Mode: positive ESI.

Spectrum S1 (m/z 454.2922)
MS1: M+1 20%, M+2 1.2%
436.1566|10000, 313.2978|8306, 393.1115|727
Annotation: Ion formula probably C21H45NO7P+. Some main peaks are unassigned, so the spectrum may be mixed. Eluted at 5030 s. CE 35.

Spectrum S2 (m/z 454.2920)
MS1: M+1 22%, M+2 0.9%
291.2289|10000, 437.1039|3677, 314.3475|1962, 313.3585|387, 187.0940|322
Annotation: Ion formula probably C21H45NO7P+. This scan alone may not settle the call. Eluted at 5032 s. CE 35.

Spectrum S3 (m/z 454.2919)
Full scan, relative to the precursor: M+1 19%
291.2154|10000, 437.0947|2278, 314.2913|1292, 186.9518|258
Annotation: Ion formula probably C21H45NO7P+. This scan alone may not settle the call. Eluted at 5034 s. CE 35.

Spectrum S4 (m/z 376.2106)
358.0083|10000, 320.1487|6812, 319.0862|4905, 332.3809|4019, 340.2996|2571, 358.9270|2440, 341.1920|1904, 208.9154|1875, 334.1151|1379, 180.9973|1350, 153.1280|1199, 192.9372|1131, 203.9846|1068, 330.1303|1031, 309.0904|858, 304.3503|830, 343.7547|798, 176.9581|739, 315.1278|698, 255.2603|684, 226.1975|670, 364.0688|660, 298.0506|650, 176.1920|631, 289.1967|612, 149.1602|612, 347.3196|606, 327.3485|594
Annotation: Precursor loses C4H8 to 320.1487. The spectrum may be mixed. Eluted at 5046 s. CE 35.

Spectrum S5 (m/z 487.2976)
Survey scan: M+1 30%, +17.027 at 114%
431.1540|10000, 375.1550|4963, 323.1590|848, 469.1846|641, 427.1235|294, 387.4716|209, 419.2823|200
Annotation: Ion formula probably C29H44O4P+. This scan alone may not settle the call. Some main peaks are unassigned, so the spectrum may be mixed. Eluted at 5063 s. CE 35.

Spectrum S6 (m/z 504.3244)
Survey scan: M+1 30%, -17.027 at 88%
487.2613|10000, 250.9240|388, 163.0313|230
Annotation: Ion formula probably C29H47NO4P+. This ion alone may not settle the call. Some main peaks are unassigned, so the spectrum may be mixed. Eluted at 5063 s. CE 35.

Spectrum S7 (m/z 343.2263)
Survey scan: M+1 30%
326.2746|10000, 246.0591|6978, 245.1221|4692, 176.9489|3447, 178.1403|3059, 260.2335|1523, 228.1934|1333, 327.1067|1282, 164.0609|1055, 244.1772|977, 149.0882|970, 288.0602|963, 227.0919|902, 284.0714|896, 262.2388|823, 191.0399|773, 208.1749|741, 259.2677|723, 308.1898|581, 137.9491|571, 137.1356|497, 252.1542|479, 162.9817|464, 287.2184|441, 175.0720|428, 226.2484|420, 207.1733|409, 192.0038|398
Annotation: Ion formula probably C22H31O3+. This scan alone may not settle the call. Some main peaks are unassigned, so the spectrum may be mixed. Eluted at 5067 s. CE 35.

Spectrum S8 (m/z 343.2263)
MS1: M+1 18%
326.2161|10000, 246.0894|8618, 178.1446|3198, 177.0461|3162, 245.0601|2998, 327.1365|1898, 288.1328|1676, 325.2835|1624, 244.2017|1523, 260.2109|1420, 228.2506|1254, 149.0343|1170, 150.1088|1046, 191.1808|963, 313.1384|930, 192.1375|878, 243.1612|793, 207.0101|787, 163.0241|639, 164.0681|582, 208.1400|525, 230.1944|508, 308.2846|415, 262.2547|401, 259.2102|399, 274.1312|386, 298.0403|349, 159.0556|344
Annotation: Ion formula probably C22H31O3+. This scan alone may not settle the call. Some main peaks are unassigned, so the spectrum may be mixed. Eluted at 5069 s. CE 35.

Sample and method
Listed for the study as a whole: Petroselinum crispum, blank sample
Mass spectrometer: LTQ-FT (Thermo Fisher Scientific)
This injection: treatment: greenhouse grown; tissue: shoot; cultivar: Paramount; organism: Petroselinum crispum
Title: LC-MS analysis of parsley
